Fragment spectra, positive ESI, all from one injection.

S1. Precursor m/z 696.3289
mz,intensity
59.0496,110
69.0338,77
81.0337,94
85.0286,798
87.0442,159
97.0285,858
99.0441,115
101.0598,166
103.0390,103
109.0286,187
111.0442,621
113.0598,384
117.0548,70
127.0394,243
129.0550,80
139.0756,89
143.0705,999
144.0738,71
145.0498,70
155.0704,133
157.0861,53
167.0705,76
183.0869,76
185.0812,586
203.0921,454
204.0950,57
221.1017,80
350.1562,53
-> C27H54NO19+; most likely C27H50O19 as [M+NH4]+. No structure assigned. tR 51 s.
Peaks: 221.1017 C9H17O6+; 203.0921 C9H15O5+; 185.0812 C9H13O4+; 183.0869 C6H15O6+; 167.0705 C9H11O3+; 157.0861 C8H13O3+; 155.0704 C8H11O3+; 145.0498 C6H9O4+; 143.0705 C7H11O3+; 139.0756 C8H11O2+; 129.0550 C6H9O3+; 127.0394 C6H7O3+; 117.0548 C5H9O3+; 113.0598 C6H9O2+; 111.0442 C6H7O2+; 109.0286 C6H5O2+; 103.0390 C4H7O3+; 101.0598 C5H9O2+; 99.0441 C5H7O2+; 97.0285 C5H5O2+; 87.0442 C4H7O2+; 85.0286 C4H5O2+; 81.0337 C5H5O+; 69.0338 C4H5O+; 59.0496 C3H7O+

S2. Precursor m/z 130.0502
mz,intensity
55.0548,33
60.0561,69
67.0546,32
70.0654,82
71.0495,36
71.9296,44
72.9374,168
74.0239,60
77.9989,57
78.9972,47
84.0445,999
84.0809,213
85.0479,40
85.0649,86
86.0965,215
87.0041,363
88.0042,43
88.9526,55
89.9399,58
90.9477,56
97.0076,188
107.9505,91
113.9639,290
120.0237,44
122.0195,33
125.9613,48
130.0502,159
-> Ion formula C5H8NO3+; adduct and structure open. Much of the strong signal is not assigned to this ion. tR 53 s.

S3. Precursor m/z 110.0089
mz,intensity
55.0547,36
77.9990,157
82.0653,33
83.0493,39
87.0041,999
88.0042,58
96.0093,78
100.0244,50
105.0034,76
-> Probably not a sample metabolite as such: magnesium adduct ion, MgC3H4NO2+. tR 49 s.

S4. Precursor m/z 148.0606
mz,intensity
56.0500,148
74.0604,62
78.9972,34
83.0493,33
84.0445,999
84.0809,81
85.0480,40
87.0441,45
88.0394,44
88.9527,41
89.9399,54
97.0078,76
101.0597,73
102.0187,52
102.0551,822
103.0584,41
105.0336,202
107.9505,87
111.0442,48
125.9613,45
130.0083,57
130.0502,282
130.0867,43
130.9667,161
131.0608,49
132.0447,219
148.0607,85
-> Likely glutamic acid, NC(CCC(=O)O)C(=O)O (C5H9NO4, [M+H]+). tR 51 s.
Candidates for C5H9NO4 [M+H]+, with the chance of each: 89% glutamic acid, NC(CCC(=O)O)C(=O)O; 11% something else
Peaks: 148.0607 C5H10NO4+ (precursor); 130.0502 C5H8NO3+; 102.0551 C4H8NO2+; 102.0187 C3H4NO3+; 88.0394 C3H6NO2+; 87.0441 C4H7O2+; 84.0445 C4H6NO+; 74.0604 C3H8NO+; 56.0500 C3H6N+

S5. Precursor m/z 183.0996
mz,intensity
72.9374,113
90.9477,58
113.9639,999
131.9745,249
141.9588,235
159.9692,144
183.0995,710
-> Likely inorganic or metal-containing ion. tR 54 s.

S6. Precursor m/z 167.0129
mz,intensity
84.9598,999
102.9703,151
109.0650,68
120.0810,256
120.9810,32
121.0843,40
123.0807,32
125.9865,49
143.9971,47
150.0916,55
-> Probably not a sample metabolite as such: calcium adduct ion, CaC5H7N2O2+. tR 49 s.

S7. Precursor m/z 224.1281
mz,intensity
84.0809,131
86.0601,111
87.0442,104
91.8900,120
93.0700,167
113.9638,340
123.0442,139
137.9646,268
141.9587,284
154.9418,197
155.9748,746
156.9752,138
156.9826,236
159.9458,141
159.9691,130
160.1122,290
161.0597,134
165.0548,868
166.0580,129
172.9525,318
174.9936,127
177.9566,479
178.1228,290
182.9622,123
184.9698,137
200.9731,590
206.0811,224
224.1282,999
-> Ion formula C12H18NO3+; adduct and structure open. Much of the strong signal is not assigned to this ion. tR 50 s.

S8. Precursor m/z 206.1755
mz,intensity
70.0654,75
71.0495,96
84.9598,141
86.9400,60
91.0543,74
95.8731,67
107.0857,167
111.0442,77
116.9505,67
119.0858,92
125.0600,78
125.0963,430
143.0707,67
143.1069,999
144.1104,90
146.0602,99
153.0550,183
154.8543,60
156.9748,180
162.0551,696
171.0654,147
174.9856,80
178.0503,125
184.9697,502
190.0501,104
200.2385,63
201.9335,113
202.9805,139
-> C10H24NO3+; most likely C10H20O3 as [M+NH4]+. No structure assigned. Much of the strong signal is not assigned to this ion. tR 55 s.

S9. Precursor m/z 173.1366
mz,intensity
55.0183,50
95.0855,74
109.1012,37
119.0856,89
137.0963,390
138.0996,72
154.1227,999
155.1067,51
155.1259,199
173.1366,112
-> Likely gabapentin, NCC1(CC(=O)O)CCCCC1 (C9H17NO2, [M+H]+). The selected precursor is its M+1 isotope peak. tR 59 s.

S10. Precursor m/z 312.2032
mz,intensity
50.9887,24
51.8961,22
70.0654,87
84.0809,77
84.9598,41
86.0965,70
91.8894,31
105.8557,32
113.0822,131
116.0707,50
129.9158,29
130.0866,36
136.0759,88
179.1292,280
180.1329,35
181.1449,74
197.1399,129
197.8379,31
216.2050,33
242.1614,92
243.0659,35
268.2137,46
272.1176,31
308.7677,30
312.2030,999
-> Tentative formulas, best first: C14H26N5O3+ (score 0.32, explains 71%). Losses from the precursor: CO2 to 268.2137. Small ions: 136.0759 C8H10NO+, 113.0822 C4H9N4+, 86.0965 C5H12N+, 84.0809 C5H10N+, 70.0654 C4H8N+. Commonly read as 136.0759 (tyrosine immonium), 86.0965 (leucine or isoleucine immonium), 84.0809 (lysine or pipecolate immonium), though other structures fit. tR 51 s.

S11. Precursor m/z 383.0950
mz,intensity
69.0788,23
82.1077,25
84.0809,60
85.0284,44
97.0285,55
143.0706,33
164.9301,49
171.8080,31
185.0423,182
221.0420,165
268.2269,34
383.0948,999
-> Losses from the precursor: C6H10O5 to 221.0420. Small ions: 143.0706 C7H11O3+, 97.0285 C5H5O2+, 85.0284 C4H5O2+, 84.0809 C5H10N+. Commonly read as 84.0809 (lysine or pipecolate immonium), though other structures fit. tR 57 s.

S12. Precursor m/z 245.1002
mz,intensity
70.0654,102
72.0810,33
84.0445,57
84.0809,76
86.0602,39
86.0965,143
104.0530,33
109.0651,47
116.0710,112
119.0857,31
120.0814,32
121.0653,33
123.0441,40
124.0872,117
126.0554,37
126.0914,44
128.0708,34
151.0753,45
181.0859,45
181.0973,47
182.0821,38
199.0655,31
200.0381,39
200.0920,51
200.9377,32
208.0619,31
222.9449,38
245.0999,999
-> Tentative composition C14H14NO3+. The selected precursor is its M+1 isotope peak. tR 52 s.

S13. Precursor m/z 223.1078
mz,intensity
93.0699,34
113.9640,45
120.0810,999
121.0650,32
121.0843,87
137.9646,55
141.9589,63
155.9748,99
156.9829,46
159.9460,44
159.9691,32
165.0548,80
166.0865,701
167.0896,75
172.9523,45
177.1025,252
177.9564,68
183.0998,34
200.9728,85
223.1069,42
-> Likely Glycyl-phenylalanine, NCC(=O)NC(Cc1ccccc1)C(=O)O or a close isomer (C11H14N2O3, [M+H]+). Class: Carboxylic acids and derivatives. tR 55 s.
Candidates for C11H14N2O3 [M+H]+, with the chance of each: 87% Glycyl-phenylalanine, NCC(=O)NC(Cc1ccccc1)C(=O)O; 13% something else
Peaks: 223.1069 C11H15N2O3+ (precursor); 177.1025 C10H13N2O+; 166.0865 C9H12NO2+; 165.0548 C9H9O3+; 120.0810 C8H10N+

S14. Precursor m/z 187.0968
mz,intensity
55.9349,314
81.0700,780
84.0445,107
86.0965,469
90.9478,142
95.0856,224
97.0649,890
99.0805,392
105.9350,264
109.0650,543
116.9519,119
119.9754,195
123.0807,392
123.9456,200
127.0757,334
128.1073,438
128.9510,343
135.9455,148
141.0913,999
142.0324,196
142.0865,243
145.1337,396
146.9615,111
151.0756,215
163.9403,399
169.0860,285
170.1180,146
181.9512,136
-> Losses from the precursor: H2O to 169.0860, CH2O2 to 141.0913, C2H4O2 to 127.0757, CH2O2 + H2O to 123.0807. Small ions: 142.0865 C7H12NO2+, 141.0913 C8H13O2+, 127.0757 C7H11O2+, 123.0807 C8H11O+, 109.0650 C7H9O+, 99.0805 C6H11O+, 97.0649 C6H9O+, 95.0856 C7H11+, 81.0700 C6H9+. tR 49 s.

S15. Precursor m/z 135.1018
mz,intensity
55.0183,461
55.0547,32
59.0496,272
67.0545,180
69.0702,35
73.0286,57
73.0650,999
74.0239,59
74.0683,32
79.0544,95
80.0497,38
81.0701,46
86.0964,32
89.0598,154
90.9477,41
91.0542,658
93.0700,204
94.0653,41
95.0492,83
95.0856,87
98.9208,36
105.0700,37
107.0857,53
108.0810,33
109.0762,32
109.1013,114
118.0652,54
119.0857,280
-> Tentative composition C6H15O3+. tR 58 s.
Candidates for C6H14O3 [M+H]+, with the chance of each: 30% 2-(2-Ethoxyethoxy)ethanol, CCOCCOCCO; 23% 1,2,6-Hexanetriol, OCCCCC(O)CO; 47% something else
Peaks: 89.0598 C4H9O2+; 81.0701 C6H9+; 73.0650 C4H9O+; 73.0286 C3H5O2+; 67.0545 C5H7+; 59.0496 C3H7O+; 55.0183 C3H3O+

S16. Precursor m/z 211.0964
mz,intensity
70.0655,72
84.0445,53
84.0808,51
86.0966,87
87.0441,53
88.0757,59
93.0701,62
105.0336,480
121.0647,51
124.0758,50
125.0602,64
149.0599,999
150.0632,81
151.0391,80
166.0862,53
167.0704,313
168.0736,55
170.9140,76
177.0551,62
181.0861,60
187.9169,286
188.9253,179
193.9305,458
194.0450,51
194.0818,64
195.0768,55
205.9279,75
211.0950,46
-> C11H15O4+; most likely C11H14O4 as [M+H]+. No structure assigned. tR 53 s.
Candidates for C11H14O4 [M+H]+, with the chance of each: 36% 2-(2-Hydroxyethoxy)ethyl benzoate, O=C(OCCOCCO)c1ccccc1; 64% something else
Peaks: 211.0950 C11H15O4+ (precursor); 181.0861 C10H13O3+; 177.0551 C10H9O3+; 167.0704 C9H11O3+; 151.0391 C8H7O3+; 149.0599 C9H9O2+; 125.0602 C7H9O2+; 121.0647 C8H9O+; 105.0336 C7H5O+; 93.0701 C7H9+; 87.0441 C4H7O2+

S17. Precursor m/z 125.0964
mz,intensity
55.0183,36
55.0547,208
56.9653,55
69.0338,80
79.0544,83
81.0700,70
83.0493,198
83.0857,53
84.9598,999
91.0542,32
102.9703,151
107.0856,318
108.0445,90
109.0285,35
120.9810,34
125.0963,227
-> C8H13O+; most likely C8H12O as [M+H]+. No structure assigned. Much of the strong signal is not assigned to this ion. tR 54 s.

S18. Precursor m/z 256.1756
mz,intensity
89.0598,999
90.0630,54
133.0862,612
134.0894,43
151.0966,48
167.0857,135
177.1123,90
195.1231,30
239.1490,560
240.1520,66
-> Likely pentaethylene glycol, OCCOCCOCCOCCOCCO (C10H22O6, [M+NH4]+). tR 57 s.
Candidates for C10H22O6 [M+NH4]+, with the chance of each: 90% pentaethylene glycol, OCCOCCOCCOCCOCCO; 10% something else
Peaks: 239.1490 C10H23O6+; 177.1123 C8H17O4+ (piece *CCOCCOCCOCCO); 151.0966 C6H15O4+ (piece *OCCOCCOCCO); 133.0862 C6H13O3+ (piece *CCOCCOCCO); 89.0598 C4H9O2+ (piece *CCOCCO)

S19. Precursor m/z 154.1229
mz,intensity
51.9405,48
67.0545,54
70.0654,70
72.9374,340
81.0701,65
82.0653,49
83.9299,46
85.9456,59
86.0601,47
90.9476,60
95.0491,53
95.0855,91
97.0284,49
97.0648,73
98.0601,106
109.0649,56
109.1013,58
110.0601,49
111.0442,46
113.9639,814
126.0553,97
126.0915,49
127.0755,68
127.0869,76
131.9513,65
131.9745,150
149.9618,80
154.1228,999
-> Tentative composition C9H16NO+. A better scan would help confirm this. tR 52 s.

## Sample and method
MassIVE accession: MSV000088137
